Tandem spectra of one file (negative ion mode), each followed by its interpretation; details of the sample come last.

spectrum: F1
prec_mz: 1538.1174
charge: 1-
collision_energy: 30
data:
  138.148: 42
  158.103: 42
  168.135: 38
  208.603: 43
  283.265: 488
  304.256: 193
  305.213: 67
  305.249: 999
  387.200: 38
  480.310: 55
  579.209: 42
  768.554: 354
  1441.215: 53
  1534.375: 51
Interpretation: Ion formula C86H159N2O16P2-; adduct and structure open. Class: Glycerophospholipids. Another ion of the same compound would help confirm this. (p = 0.95). Eluted at 6.1 min.
Peak formulas, by exact mass: 283.265 C18H35O2- | 305.213 C19H29O3- | 305.249 C20H33O2-

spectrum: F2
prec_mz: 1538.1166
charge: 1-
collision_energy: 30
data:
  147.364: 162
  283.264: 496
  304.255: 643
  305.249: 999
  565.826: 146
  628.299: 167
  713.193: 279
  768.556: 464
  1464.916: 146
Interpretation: Tentative composition C86H159N2O16P2-. Another ion of the same compound would help confirm this. Eluted at 6.1 min.

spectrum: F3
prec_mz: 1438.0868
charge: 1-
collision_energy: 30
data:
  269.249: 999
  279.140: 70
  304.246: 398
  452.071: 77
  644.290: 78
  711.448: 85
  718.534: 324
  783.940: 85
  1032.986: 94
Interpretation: Likely the lipid PE 34:0 (C39H78NO8P, [2M-H]-). Another ion of the same compound would help confirm this. (p = 0.87). Eluted at 6.1 min.
Peak formulas, by exact mass: 269.249 C17H33O2-

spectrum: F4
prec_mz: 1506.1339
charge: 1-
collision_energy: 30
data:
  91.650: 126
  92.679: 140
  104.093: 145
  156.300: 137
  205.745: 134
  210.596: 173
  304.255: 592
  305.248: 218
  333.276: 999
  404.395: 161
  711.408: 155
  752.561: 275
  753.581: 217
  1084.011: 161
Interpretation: Tentative composition C86H159N2O14P2-. Another ion of the same compound would help confirm this. Eluted at 6.1 min.

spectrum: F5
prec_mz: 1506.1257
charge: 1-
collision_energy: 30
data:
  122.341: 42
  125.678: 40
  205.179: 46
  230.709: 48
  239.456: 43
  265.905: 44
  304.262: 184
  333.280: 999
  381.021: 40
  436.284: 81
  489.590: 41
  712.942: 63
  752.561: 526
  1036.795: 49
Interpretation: Likely the lipid PE O-38:4 (C43H80NO7P, [2M-H]-). Another ion of the same compound would help confirm this. (p = 0.86). Eluted at 6.2 min.
Peak formulas, by exact mass: 333.280 C22H37O2-

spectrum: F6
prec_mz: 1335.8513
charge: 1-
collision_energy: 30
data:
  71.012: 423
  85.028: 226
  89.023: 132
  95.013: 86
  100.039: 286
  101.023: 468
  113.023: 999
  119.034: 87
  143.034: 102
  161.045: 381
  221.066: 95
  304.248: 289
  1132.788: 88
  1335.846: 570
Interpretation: Likely formula C68H124N2O23 ([M-H]-, ion C68H123N2O23-). (p = 0.71). Eluted at 6.2 min.
Peak formulas, by exact mass: 95.013 C5H3O2- | 113.023 C5H5O3- | 161.045 C6H9O5- | 221.066 C8H13O7- | 304.248 C16H34NO4- | 1132.788 C57H114NO20- | 1335.846 precursor

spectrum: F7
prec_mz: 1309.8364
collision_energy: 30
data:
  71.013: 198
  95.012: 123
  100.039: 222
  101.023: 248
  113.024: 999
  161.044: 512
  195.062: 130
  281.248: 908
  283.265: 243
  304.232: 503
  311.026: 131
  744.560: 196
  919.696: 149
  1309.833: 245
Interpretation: Tentative composition C66H121N2O23-. (p = 0.60). Eluted at 6.2 min.
Peak formulas, by exact mass: 113.024 C5H5O3- | 195.062 C5H11N2O6- | 283.265 C18H35O2- | 311.026 C9H11O12- | 1309.833 precursor

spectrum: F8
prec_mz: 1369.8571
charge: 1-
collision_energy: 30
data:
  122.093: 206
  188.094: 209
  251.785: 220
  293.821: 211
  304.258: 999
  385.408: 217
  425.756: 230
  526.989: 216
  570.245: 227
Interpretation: Tentative composition C68H125N2O25-. Another ion of the same compound would help confirm this. Much of the strong signal is not assigned to this ion. Eluted at 6.2 min.

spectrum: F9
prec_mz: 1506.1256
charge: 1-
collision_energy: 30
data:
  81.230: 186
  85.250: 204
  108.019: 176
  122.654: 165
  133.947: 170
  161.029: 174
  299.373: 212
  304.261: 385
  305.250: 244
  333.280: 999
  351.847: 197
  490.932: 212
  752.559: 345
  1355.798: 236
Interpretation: Ion formula C86H159N2O14P2-; adduct and structure open. Another ion of the same compound would help confirm this. Eluted at 6.2 min.

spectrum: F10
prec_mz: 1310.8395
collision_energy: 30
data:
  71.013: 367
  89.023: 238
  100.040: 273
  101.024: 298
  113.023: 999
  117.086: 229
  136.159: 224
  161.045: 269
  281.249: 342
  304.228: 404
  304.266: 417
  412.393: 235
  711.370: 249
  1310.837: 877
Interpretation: Tentative composition C66H121N2O23-. What was isolated is the M+1 isotope of that ion. (p = 0.73). Eluted at 6.2 min.

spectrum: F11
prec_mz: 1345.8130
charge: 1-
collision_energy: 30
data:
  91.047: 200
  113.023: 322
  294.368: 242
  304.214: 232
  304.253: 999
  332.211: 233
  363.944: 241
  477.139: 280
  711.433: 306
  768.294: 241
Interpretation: Likely formula C66H122N2O23 ([M+Cl]-, ion C66H122ClN2O23-). Another ion of the same compound would help confirm this. (p = 0.73). Eluted at 6.2 min.
Peak formulas, by exact mass: 304.214 C15H30NO5- | 332.211 C19H28N2O3-•

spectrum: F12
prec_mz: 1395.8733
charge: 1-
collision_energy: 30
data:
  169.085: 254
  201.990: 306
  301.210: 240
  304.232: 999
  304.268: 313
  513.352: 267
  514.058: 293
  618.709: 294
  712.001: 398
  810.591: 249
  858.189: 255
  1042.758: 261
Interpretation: Tentative composition C70H127N2O25-. Another ion of the same compound would help confirm this. Much of the strong signal is not assigned to this ion. Eluted at 6.2 min.

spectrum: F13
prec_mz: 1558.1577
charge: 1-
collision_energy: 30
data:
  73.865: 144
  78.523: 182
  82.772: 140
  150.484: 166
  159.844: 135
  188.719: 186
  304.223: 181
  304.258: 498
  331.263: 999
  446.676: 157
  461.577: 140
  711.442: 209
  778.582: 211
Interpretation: Tentative composition C90H163N2O14P2-. Another ion of the same compound would help confirm this. Much of the strong signal is not assigned to this ion. Eluted at 6.3 min.

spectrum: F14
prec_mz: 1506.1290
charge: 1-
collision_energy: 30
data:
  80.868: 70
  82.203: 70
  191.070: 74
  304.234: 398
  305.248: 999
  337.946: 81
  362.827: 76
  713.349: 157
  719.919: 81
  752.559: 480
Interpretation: Tentative composition C86H159N2O14P2-. Class: Glycerophospholipids. Another ion of the same compound would help confirm this. (p = 0.89). Eluted at 6.3 min.
Peak formulas, by exact mass: 305.248 C20H33O2- | 337.946 C8H6NO10P2-

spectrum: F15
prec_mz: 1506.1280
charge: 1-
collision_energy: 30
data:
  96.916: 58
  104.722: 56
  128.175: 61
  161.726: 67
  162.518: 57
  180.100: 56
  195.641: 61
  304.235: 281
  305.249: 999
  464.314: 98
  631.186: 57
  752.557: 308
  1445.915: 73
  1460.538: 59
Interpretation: Likely the lipid PE O-38:4 (C43H80NO7P, [2M-H]-). Another ion of the same compound would help confirm this. (p = 0.80). Eluted at 6.4 min.
Peak formulas, by exact mass: 305.249 C20H33O2- | 464.314 C23H47NO6P-

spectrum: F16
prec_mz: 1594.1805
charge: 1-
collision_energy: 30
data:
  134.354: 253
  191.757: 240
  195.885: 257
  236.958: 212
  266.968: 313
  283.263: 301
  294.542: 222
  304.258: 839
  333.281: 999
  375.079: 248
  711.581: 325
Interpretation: Tentative composition C90H167N2O16P2-. Another ion of the same compound would help confirm this. Much of the strong signal is not assigned to this ion. Eluted at 6.5 min.

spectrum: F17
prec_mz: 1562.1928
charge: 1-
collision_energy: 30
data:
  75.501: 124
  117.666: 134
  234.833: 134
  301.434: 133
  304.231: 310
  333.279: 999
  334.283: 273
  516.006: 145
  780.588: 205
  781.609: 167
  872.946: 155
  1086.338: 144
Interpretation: Tentative composition C90H167N2O14P2-. Another ion of the same compound would help confirm this. Eluted at 6.8 min.

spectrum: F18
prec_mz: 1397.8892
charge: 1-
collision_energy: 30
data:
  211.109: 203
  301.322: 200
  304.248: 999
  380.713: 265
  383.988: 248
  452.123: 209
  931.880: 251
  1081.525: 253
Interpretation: Tentatively CCCCCCCCCCCCCC=CC(O)C(COC1OC(CO)C(OC2OC(COC3OC(CO)C(O)C(O)C3NC(C)=O)C(O)C(OC3OC(CO)C(O)C(O)C3O)C2O)C(O)C1O)NC(=O)CCCCCCCCCCCCCCCCCCCCCCC or a related isomer (C68H126N2O23, [M+CH3COO]-). Another ion of the same compound would help confirm this. (p = 0.51). Eluted at 6.8 min.
Peak formulas, by exact mass: 211.109 C10H15N2O3- | 301.322 C18H41N2O- | 304.248 C16H34NO4-

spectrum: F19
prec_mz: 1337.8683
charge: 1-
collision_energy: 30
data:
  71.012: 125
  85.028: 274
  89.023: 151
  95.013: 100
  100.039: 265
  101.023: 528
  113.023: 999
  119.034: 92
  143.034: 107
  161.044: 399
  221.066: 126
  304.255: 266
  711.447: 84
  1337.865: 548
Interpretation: Tentative composition C68H125N2O23-. Eluted at 6.8 min.

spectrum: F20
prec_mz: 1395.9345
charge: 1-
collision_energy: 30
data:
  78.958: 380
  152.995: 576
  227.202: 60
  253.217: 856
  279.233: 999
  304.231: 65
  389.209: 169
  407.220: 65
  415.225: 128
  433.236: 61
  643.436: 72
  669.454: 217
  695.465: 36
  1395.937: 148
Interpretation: Tentative composition C77H137O17P2-. (p = 0.53). Eluted at 8.0 min.
Peak formulas, by exact mass: 152.995 C3H6O5P- | 227.202 C14H27O2- | 253.217 C16H29O2- | 279.233 C18H31O2- | 389.209 C19H34O6P- | 407.220 C19H36O7P- | 415.225 C21H36O6P- | 433.236 C21H38O7P- | 1395.937 precursor

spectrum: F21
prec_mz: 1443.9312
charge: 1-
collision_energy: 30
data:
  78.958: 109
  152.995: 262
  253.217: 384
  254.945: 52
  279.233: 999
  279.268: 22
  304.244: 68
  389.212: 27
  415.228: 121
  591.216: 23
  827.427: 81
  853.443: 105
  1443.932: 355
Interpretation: Tentative composition C79H138NaO17P2-. Class: Glycerophospholipids. Another ion of the same compound would help confirm this. (p = 0.79). Eluted at 8.1 min.
Peak formulas, by exact mass: 253.217 C16H29O2- | 254.945 C3H6NaO8P2- | 279.233 C18H31O2- | 415.228 C28H31O3- | 1443.932 precursor

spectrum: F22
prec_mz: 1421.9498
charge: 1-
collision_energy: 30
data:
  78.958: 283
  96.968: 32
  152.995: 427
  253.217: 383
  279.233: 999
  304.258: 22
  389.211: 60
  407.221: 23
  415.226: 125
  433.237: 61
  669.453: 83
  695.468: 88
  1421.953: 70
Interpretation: Likely formula C79H140O17P2 ([M-H]-, ion C79H139O17P2-). Class: Glycerophospholipids. (p = 0.73). Eluted at 8.1 min.
Peak formulas, by exact mass: 152.995 C3H6O5P- | 253.217 C16H29O2- | 279.233 C18H31O2- | 1421.953 precursor

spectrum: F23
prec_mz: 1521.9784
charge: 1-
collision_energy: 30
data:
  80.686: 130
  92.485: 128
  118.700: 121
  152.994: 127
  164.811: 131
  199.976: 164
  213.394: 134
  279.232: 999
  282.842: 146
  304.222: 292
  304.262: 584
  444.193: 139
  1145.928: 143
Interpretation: Tentative composition C85H144NaO17P2-. Another ion of the same compound would help confirm this. (p = 0.73). Eluted at 8.3 min.
Peak formulas, by exact mass: 279.232 C18H31O2-

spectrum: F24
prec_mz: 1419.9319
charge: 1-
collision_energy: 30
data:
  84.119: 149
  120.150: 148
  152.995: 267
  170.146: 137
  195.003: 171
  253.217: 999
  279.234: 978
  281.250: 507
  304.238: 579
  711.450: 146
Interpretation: Tentatively the lipid CL 68:5 (C77H140O17P2, [M+Na-2H]-). Another ion of the same compound would help confirm this. (p = 0.50). Eluted at 8.4 min.
Peak formulas, by exact mass: 253.217 C16H29O2- | 279.234 C18H31O2-

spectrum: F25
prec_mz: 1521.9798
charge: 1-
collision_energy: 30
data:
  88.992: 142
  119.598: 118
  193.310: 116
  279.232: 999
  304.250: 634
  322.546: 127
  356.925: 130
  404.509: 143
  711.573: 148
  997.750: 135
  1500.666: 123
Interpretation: Tentative composition C85H144NaO17P2-. Another ion of the same compound would help confirm this. Much of the strong signal is not assigned to this ion. Eluted at 8.4 min.

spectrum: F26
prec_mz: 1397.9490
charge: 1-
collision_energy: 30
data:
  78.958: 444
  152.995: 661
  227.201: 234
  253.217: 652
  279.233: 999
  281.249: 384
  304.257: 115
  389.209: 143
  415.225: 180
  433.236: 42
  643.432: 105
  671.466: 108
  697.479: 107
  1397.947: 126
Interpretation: Tentatively the lipid CL 68:5 (C77H140O17P2, [M-H]-). (p = 0.54). Eluted at 8.4 min.
Peak formulas, by exact mass: 227.201 C14H27O2- | 253.217 C16H29O2- | 279.233 C18H31O2- | 389.209 C19H34O6P- | 415.225 C21H36O6P- | 433.236 C21H38O7P- | 1397.947 precursor

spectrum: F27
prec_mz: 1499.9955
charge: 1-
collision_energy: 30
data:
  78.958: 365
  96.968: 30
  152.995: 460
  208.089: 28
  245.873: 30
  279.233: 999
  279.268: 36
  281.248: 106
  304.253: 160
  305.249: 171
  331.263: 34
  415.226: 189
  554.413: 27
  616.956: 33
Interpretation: Tentatively the lipid CL 76:10 (C85H146O17P2, [M-H]-). A better scan would help confirm this. (p = 0.69). Eluted at 8.4 min.
Peak formulas, by exact mass: 279.233 C18H31O2- | 305.249 C20H33O2-

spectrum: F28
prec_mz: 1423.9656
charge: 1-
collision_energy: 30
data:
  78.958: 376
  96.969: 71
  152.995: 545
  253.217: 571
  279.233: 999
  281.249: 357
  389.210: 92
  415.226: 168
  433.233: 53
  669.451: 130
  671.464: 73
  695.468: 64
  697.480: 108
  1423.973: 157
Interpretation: Likely formula C79H142O17P2 ([M-H]-, ion C79H141O17P2-). Class: Glycerophospholipids. (p = 0.82). Eluted at 8.4 min.
Peak formulas, by exact mass: 152.995 C3H6O5P- | 253.217 C16H29O2- | 279.233 C18H31O2- | 389.210 C19H34O6P- | 1423.973 precursor

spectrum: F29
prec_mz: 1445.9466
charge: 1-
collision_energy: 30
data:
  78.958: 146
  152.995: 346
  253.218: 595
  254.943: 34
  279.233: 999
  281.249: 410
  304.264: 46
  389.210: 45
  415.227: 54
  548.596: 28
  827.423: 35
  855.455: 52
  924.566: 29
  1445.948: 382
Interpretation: Likely formula C79H142O17P2 ([M+Na-2H]-, ion C79H140NaO17P2-). Class: Glycerophospholipids. Another ion of the same compound would help confirm this. (p = 0.77). Eluted at 8.4 min.
Peak formulas, by exact mass: 253.218 C16H29O2- | 279.233 C18H31O2- | 1445.948 precursor

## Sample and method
Organism: Homo sapiens
Acquired on: Thermo Q Exactive HF hybrid Orbitrap
Sample metadata: method: reversed phase C18, negative mode; genotype: HADHA mutant; material: iPSC-derived cardiomyocytes; mass range: highmz; time: 6 days; treatment: fatty acid supplementation
Data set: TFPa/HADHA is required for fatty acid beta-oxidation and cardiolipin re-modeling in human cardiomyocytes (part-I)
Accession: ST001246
